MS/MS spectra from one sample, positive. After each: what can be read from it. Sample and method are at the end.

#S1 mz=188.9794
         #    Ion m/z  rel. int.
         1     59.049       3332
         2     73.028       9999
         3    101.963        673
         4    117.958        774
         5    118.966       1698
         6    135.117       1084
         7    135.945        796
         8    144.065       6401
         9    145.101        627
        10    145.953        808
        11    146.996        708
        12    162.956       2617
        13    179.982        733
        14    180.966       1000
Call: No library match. No formula scored well. RT 457 s.

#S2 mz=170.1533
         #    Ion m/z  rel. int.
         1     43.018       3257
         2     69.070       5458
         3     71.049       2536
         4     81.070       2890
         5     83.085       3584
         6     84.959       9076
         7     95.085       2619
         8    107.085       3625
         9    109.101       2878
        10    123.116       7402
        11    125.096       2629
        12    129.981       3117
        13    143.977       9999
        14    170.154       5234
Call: Likely formula C10H16O ([M+NH4]+, ion C10H20NO+). RT 471 s.
Peak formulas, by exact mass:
  170.154 C10H20NO+ precursor
  125.096 C8H13O+ (C2H7N lost)
  123.116 C9H15+ (CH5NO lost)
  109.101 C8H13+ (C2H7NO lost)
  107.085 C8H11+ (C2H9NO lost)
  95.085 C7H11+ (C3H9NO lost)
  83.085 C6H11+ (C4H9NO lost)
  81.070 C6H9+ (C4H11NO lost)
  71.049 C4H7O+ (C6H13N lost)
  69.070 C5H9+ (C5H11NO lost)
  43.018 C2H3O+ (C8H17N lost)

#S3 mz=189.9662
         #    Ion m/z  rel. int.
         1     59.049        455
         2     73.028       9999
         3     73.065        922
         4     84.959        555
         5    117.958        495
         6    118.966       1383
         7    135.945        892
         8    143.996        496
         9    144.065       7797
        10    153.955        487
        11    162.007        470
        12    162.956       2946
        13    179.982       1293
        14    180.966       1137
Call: Reads as inorganic or metal-containing ion. RT 464 s.

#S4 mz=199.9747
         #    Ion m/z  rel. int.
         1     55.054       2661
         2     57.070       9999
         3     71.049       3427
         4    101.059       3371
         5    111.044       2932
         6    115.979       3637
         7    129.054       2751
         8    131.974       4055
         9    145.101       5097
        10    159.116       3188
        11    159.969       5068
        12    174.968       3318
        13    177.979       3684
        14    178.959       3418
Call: Reads as inorganic or metal-containing ion. RT 473 s.

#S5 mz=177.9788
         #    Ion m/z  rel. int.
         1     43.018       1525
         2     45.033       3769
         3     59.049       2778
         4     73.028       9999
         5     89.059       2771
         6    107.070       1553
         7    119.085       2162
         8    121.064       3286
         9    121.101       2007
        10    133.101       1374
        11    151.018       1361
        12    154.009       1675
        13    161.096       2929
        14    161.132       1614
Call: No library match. No formula scored well. Low-mass fragments fit 43.018 C2H3O+. RT 457 s.

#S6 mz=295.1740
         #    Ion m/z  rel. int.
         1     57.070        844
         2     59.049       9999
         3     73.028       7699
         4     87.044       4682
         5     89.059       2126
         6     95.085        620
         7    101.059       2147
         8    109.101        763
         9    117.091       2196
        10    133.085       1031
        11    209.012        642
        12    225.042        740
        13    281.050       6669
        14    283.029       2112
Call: Likely formula C13H26O7 ([M+H]+, ion C13H27O7+). RT 474 s.
Peak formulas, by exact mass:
  133.085 C6H13O3+ (C7H14O4 lost)
  117.091 C6H13O2+ (C7H14O5 lost)
  109.101 C8H13+ (C5H14O7 lost)
  101.059 C5H9O2+ (C8H18O5 lost)
  95.085 C7H11+
  89.059 C4H9O2+
  87.044 C4H7O2+
  73.028 C3H5O2+
  59.049 C3H7O+
  57.070 C4H9+

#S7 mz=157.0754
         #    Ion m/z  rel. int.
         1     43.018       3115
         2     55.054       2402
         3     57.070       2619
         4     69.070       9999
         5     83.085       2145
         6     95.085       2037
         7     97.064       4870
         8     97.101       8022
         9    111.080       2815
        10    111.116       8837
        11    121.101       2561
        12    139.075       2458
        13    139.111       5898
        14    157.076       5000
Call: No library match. No formula scored well. Low-mass fragments fit 55.054 C4H7+. RT 471 s.

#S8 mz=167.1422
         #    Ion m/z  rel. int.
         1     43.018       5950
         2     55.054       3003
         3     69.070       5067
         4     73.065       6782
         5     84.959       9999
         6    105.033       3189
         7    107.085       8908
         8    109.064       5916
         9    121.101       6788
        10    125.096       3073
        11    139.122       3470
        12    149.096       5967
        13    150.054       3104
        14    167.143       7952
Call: The ion is C11H19O+. RT 452 s.
Peak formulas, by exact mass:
  167.143 C11H19O+ precursor
  125.096 C8H13O+ (C3H6 lost)
  121.101 C9H13+ (C2H6O lost)
  109.064 C7H9O+ (C4H10 lost)
  107.085 C8H11+ (C3H8O lost)
  73.065 C4H9O+ (C7H10 lost)
  69.070 C5H9+ (C6H10O lost)
  55.054 C4H7+ (C7H12O lost)
  43.018 C2H3O+ (C9H16 lost)

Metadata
Species: Archangium primigenium
Mass spectrometer: Orbitrap Fusion
This injection: method: Orbitrap Fusion
Data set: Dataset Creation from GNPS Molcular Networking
